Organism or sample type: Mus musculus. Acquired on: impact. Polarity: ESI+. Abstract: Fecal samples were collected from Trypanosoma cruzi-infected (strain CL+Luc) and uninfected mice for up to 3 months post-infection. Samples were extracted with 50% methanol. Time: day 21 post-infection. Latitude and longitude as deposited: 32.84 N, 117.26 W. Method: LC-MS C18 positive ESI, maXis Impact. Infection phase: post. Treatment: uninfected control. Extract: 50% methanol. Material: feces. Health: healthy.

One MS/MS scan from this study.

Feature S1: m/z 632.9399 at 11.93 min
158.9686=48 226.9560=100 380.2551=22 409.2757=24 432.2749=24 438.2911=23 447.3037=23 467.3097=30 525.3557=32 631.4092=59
Reads as inorganic or metal-containing ion. This scan alone may not settle the call. Estimated probability 0.76.
